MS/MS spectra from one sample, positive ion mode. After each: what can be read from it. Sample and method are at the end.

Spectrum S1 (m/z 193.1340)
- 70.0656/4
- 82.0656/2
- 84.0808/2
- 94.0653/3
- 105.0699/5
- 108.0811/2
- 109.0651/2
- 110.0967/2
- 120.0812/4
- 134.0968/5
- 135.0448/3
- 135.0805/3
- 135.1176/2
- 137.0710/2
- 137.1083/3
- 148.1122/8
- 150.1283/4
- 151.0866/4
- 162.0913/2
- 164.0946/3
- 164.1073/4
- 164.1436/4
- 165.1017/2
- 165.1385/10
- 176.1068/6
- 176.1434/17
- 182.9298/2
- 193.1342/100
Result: Tentative composition C11H17N2O+. A better scan would help confirm this. Estimated probability 0.74. Retention time: 3.1 min.
Fragment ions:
  193.1342 precursor
  176.1068 C11H14NO+ (NH3 lost)
  165.1385 C10H17N2+ (CO lost)
  165.1017 C9H13N2O+ (C2H4 lost)
  164.1073 C10H14NO+ (CH3N lost)
  164.0946 C9H12N2O+•
  162.0913 C10H12NO+ (CH5N lost)
  151.0866 C8H11N2O+ (C3H6 lost)
  150.1283 C10H16N+ (HNCO lost)
  148.1122 C10H14N+ (CH3NO lost)
  137.1083 C8H13N2+ (C3H4O lost)
  137.0710 C7H9N2O+ (C4H8 lost)
  135.1176 C10H15+ (CH2N2O lost)
  135.0805 C9H11O+ (C2H6N2 lost)
  134.0968 C9H12N+ (C2H5NO lost)
  120.0812 C8H10N+ (C3H7NO lost)
  110.0967 C7H12N+ (C4H5NO lost)
  109.0651 C7H9O+ (C4H8N2 lost)
  108.0811 C7H10N+ (C4H7NO lost)
  105.0699 C8H9+ (C3H8N2O lost)
  94.0653 C6H8N+ (C5H9NO lost)
  84.0808 C5H10N+ (C6H7NO lost)
  82.0656 C5H8N+ (C6H9NO lost)
  70.0656 C4H8N+ (C7H9NO lost)

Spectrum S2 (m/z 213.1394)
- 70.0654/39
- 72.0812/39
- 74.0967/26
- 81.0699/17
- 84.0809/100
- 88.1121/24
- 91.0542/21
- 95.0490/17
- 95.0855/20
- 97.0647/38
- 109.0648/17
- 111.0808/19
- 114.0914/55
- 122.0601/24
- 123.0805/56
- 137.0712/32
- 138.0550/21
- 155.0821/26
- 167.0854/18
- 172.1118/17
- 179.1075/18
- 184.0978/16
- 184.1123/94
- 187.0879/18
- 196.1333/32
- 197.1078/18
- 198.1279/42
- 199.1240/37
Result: Tentative composition C14H17N2+. A better scan would help confirm this. Retention time: 2.9 min.

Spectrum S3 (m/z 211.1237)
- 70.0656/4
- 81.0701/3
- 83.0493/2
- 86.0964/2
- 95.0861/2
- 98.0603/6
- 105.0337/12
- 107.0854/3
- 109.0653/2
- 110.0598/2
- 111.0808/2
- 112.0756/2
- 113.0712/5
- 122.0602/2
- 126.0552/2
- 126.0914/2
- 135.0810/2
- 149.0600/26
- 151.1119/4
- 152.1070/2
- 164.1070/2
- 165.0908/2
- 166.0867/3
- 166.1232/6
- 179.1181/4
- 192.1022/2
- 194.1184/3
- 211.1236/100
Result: Fragments with one fitting formula: 107.0854 C8H11+, 95.0861 C7H11+, 86.0964 C5H12N+, 81.0701 C6H9+. Retention time: 3.0 min.

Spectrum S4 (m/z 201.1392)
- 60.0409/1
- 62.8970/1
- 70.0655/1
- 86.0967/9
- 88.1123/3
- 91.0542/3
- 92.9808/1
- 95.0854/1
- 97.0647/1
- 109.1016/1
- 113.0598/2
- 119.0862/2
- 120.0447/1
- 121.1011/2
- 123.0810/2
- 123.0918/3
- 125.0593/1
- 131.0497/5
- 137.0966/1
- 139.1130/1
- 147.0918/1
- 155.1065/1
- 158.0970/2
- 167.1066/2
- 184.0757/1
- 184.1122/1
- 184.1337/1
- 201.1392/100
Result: Tentative composition C13H17N2+. A better scan would help confirm this. Estimated probability 0.87. Retention time: 2.9 min.
Fragment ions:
  201.1392 precursor
  184.1122 C13H14N+ (NH3 lost)
  158.0970 C11H12N+ (C2H5N lost)
  147.0918 C9H11N2+ (C4H6 lost)
  123.0918 C7H11N2+ (C6H6 lost)
  121.1011 C9H13+ (C4H4N2 lost)
  119.0862 C9H11+ (C4H6N2 lost)
  109.1016 C8H13+ (C5H4N2 lost)
  95.0854 C7H11+ (C6H6N2 lost)
  91.0542 C7H7+ (C6H10N2 lost)
  86.0967 C5H12N+ (C8H5N lost)
  70.0655 C4H8N+ (C9H9N lost)

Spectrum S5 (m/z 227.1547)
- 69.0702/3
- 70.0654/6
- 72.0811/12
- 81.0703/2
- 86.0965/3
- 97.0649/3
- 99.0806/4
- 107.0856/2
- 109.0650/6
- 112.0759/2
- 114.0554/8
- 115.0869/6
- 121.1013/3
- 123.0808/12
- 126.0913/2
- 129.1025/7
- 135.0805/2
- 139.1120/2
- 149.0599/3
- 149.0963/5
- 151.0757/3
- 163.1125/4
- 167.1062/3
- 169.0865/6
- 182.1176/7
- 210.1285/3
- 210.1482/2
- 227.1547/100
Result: Tentative composition C15H19N2+. A better scan would help confirm this. Retention time: 3.0 min.

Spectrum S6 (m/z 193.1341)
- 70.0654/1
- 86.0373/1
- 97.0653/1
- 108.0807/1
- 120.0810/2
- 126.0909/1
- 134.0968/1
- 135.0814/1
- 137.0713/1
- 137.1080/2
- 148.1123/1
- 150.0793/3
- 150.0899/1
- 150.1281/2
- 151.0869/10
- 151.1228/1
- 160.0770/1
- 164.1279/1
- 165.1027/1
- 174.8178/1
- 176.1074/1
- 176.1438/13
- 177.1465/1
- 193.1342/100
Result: C11H17N2O+; most likely C11H16N2O as [M+H]+. No structure assigned. Estimated probability 0.83. Retention time: 3.0 min.
Fragment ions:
  193.1342 precursor
  176.1074 C11H14NO+ (NH3 lost)
  151.1228 C9H15N2+ (C2H2O lost)
  151.0869 C8H11N2O+ (C3H6 lost)
  150.1281 C10H16N+ (HNCO lost)
  150.0793 C8H10N2O+•
  148.1123 C10H14N+ (CH3NO lost)
  137.1080 C8H13N2+ (C3H4O lost)
  137.0713 C7H9N2O+ (C4H8 lost)
  135.0814 C9H11O+ (C2H6N2 lost)
  134.0968 C9H12N+ (C2H5NO lost)
  126.0909 C7H12NO+ (C4H5N lost)
  120.0810 C8H10N+ (C3H7NO lost)
  108.0807 C7H10N+ (C4H7NO lost)
  97.0653 C6H9O+ (C5H8N2 lost)
  70.0654 C4H8N+ (C7H9NO lost)
Candidates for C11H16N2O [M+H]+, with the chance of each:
  Le-pyrrolopyrazine B, CC(C)Cc1ncc2n(c1=O)CCC2 19%
  3-propan-2-yl-3,4,6,7-tetrahydro-1H-quinoxalin-2-one, CC(C)C1NC2=CCCC=C2NC1=O 3%
  none of these 78%

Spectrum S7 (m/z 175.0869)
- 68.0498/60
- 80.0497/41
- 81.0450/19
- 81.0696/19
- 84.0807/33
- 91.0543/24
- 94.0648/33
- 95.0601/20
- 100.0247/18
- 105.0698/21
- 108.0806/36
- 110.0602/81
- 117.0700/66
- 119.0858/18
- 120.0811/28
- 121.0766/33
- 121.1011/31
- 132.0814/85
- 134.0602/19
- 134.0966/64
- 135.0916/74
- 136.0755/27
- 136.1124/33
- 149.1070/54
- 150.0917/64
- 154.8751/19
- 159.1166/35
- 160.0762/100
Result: Tentative composition C10H11N2O+. Estimated probability 0.86. Retention time: 3.1 min.
Fragment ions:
  136.0755 C8H10NO+ (C2HN lost)
  134.0602 C8H8NO+ (C2H3N lost)
  132.0814 C9H10N+ (HNCO lost)
  121.0766 C7H9N2+ (C3H2O lost)
  120.0811 C8H10N+ (C2HNO lost)
  119.0858 C9H11+ (CN2O lost)
  117.0700 C9H9+ (CH2N2O lost)
  110.0602 C6H8NO+ (C4H3N lost)
  108.0806 C7H10N+ (C3HNO lost)
  105.0698 C8H9+ (C2H2N2O lost)
  95.0601 C5H7N2+ (C5H4O lost)
  94.0648 C6H8N+ (C4H3NO lost)
  91.0543 C7H7+ (C3H4N2O lost)
  81.0696 C6H9+ (C4H2N2O lost)
  81.0450 C4H5N2+ (C6H6O lost)
  80.0497 C5H6N+ (C5H5NO lost)
  68.0498 C4H6N+ (C6H5NO lost)

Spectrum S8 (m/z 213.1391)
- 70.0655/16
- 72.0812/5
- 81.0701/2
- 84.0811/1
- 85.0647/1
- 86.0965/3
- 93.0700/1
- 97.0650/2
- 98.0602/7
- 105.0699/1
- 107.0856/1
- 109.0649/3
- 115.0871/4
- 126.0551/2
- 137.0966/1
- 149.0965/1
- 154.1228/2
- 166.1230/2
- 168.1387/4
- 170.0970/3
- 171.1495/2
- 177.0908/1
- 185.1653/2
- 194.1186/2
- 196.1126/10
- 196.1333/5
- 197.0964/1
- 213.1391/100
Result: Tentatively 1,2-diphenylethane-1,2-diamine, NC(c1ccccc1)C(N)c1ccccc1 (C14H16N2, [M+H]+). A better scan would help confirm this. Estimated probability 0.70. Retention time: 2.9 min.
Fragment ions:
  213.1391 precursor
  196.1126 C14H14N+ (NH3 lost)
  170.0970 C12H12N+ (C2H5N lost)
  107.0856 C8H11+ (C6H6N2 lost)
  105.0699 C8H9+ (C6H8N2 lost)
  93.0700 C7H9+ (C7H8N2 lost)
  86.0965 C5H12N+ (C9H5N lost)
  84.0811 C5H10N+ (C9H7N lost)
  81.0701 C6H9+ (C8H8N2 lost)
  72.0812 C4H10N+ (C10H7N lost)
  70.0655 C4H8N+ (C10H9N lost)
Candidates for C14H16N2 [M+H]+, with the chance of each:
  1,2-diphenylethane-1,2-diamine, NC(c1ccccc1)C(N)c1ccccc1 70%
  none of these 30%

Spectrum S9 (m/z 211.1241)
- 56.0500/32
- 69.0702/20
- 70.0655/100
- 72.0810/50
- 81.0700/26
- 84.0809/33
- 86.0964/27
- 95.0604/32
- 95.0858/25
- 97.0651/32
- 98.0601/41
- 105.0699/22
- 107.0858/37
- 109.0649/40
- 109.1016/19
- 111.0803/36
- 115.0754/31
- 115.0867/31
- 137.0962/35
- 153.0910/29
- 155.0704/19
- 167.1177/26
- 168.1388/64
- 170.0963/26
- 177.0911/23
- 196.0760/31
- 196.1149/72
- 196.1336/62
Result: Fragments with one fitting formula: 170.0963 C12H12N+, 109.1016 C8H13+, 107.0858 C8H11+, 105.0699 C8H9+, 95.0858 C7H11+, 86.0964 C5H12N+, 81.0700 C6H9+, 72.0810 C4H10N+, 69.0702 C5H9+. Often a marker: 86.0964 (leucine or isoleucine immonium); isomers are possible. Retention time: 3.0 min.

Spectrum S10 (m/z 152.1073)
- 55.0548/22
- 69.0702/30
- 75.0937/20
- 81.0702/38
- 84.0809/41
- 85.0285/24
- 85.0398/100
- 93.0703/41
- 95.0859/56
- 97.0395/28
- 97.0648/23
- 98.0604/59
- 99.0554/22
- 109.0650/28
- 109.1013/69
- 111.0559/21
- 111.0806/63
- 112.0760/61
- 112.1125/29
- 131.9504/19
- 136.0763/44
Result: The ion is C9H14NO+. Estimated probability 0.91. Retention time: 3.0 min.
Fragment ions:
  136.0763 C8H10NO+ (CH4 lost)
  112.0760 C6H10NO+ (C3H4 lost)
  111.0806 C7H11O+ (C2H3N lost)
  109.1013 C8H13+ (HNCO lost)
  109.0650 C7H9O+ (C2H5N lost)
  98.0604 C5H8NO+ (C4H6 lost)
  97.0648 C6H9O+ (C3H5N lost)
  95.0859 C7H11+ (C2H3NO lost)
  93.0703 C7H9+ (C2H5NO lost)
  84.0809 C5H10N+ (C4H4O lost)
  81.0702 C6H9+ (C3H5NO lost)
  69.0702 C5H9+ (C4H5NO lost)
  55.0548 C4H7+ (C5H7NO lost)

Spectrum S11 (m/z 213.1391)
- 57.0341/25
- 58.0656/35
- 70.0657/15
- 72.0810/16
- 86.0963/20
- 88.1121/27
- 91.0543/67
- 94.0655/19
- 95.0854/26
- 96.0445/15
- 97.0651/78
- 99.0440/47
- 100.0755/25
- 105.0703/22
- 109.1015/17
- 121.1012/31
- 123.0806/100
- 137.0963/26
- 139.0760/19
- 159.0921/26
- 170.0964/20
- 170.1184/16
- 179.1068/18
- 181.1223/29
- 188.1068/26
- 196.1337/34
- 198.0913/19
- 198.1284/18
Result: Tentative composition C14H17N2+. The call may need more than this one scan. Much of the strong signal is not assigned to this ion. Retention time: 3.0 min.

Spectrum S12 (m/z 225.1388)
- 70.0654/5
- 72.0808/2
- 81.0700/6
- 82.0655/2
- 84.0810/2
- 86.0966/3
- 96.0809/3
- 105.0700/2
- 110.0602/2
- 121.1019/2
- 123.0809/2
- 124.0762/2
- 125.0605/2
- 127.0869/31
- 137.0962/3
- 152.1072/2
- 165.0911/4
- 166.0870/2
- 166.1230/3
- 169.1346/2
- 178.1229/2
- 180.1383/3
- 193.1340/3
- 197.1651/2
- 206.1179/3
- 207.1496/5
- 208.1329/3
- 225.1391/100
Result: Fragments with one fitting formula: 121.1019 C9H13+, 105.0700 C8H9+, 86.0966 C5H12N+, 81.0700 C6H9+, 72.0808 C4H10N+. Retention time: 3.1 min.

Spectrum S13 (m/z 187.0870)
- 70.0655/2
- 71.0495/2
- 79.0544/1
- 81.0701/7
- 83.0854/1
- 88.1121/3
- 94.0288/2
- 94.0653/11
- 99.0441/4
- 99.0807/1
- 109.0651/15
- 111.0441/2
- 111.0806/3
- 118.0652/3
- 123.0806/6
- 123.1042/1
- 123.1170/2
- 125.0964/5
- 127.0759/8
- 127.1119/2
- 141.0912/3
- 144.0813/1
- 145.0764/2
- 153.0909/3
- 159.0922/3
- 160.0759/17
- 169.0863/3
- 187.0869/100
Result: C11H11N2O+; most likely C11H10N2O as [M+H]+. No structure assigned. A better scan would help confirm this. Estimated probability 0.85. Retention time: 3.0 min.
Fragment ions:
  187.0869 precursor
  160.0759 C10H10NO+ (HCN lost)
  159.0922 C10H11N2+ (CO lost)
  145.0764 C9H9N2+ (C2H2O lost)
  144.0813 C10H10N+ (HNCO lost)
  118.0652 C8H8N+ (C3H3NO lost)
  109.0651 C7H9O+ (C4H2N2 lost)
  94.0653 C6H8N+ (C5H3NO lost)
  94.0288 C5H4NO+ (C6H7N lost)
  79.0544 C6H7+ (C5H4N2O lost)
  71.0495 C4H7O+ (C7H4N2 lost)

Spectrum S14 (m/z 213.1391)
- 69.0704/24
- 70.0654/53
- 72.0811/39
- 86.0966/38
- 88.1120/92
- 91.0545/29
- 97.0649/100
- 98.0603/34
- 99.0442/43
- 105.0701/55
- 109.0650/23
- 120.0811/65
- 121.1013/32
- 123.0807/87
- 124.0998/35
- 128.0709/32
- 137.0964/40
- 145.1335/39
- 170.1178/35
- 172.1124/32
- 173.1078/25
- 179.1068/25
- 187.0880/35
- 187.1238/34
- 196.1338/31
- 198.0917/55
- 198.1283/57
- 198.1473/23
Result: The ion is C14H17N2+. A better scan would help confirm this. Much of the strong signal is not assigned to this ion. Retention time: 2.9 min.

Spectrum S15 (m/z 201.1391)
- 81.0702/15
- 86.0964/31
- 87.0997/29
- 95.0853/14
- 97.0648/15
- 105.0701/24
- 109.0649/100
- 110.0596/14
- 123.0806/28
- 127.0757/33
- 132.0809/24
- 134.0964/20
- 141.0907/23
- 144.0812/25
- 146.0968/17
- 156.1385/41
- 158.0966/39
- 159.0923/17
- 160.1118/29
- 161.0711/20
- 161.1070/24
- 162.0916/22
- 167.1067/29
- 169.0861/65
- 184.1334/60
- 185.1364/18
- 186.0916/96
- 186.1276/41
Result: Tentative composition C13H17N2+. A better scan would help confirm this. Much of the strong signal is not assigned to this ion. Retention time: 2.9 min.

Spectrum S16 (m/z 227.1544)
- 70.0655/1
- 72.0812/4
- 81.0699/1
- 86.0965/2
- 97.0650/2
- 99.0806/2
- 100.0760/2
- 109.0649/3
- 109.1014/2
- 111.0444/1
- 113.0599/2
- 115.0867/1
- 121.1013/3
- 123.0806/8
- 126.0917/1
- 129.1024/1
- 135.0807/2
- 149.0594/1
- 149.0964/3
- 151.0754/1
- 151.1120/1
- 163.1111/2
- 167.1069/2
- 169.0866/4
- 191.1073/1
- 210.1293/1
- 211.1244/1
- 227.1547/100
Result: C15H19N2+; most likely C15H18N2 as [M+H]+. No structure assigned. Retention time: 2.9 min.

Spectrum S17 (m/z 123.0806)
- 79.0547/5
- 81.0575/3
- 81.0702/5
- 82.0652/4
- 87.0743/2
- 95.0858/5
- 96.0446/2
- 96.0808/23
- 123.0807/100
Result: C8H11O+; most likely C8H10O as [M+H]+. No structure assigned. Retention time: 2.9 min.

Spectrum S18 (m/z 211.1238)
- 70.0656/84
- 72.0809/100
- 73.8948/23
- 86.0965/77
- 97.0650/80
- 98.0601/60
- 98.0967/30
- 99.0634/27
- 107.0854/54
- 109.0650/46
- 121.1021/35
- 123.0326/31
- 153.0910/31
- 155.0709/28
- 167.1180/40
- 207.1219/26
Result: Fragments with one fitting formula: 107.0854 C8H11+, 86.0965 C5H12N+, 72.0809 C4H10N+. Often a marker: 86.0965 (leucine or isoleucine immonium); isomers are possible. Retention time: 3.1 min.

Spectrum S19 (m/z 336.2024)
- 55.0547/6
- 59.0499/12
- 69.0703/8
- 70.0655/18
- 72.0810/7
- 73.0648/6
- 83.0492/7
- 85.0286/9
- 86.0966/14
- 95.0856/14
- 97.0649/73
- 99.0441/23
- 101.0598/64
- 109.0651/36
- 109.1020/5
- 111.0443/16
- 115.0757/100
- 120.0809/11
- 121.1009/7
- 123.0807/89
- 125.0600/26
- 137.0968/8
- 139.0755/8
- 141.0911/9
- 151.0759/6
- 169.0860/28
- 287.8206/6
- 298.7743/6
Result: C15H30NO7+; most likely C15H26O7 as [M+NH4]+. No structure assigned. Estimated probability 0.87. Retention time: 2.9 min.
Fragment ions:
  169.0860 C9H13O3+ (C6H17NO4 lost)
  151.0759 C9H11O2+ (C6H19NO5 lost)
  141.0911 C8H13O2+ (C7H17NO5 lost)
  139.0755 C8H11O2+ (C7H19NO5 lost)
  137.0968 C9H13O+ (C6H17NO6 lost)
  125.0600 C7H9O2+
  123.0807 C8H11O+
  121.1009 C9H13+
  115.0757 C6H11O2+
  111.0443 C6H7O2+
  109.1020 C8H13+
  109.0651 C7H9O+
  101.0598 C5H9O2+
  99.0441 C5H7O2+
  97.0649 C6H9O+
  95.0856 C7H11+
  85.0286 C4H5O2+
  83.0492 C5H7O+
  73.0648 C4H9O+
  69.0703 C5H9+
  59.0499 C3H7O+
  55.0547 C4H7+

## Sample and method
Sample origin: Homo sapiens
Acquired on: Q Exactive
Preparation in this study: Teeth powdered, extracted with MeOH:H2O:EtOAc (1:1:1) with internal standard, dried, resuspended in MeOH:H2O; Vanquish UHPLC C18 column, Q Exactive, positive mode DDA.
Material: tooth crown (enamel and dentin)
Method: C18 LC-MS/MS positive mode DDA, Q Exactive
Treatment: hydrogen peroxide bleaching
Title: phase 3 300 human teeth samples
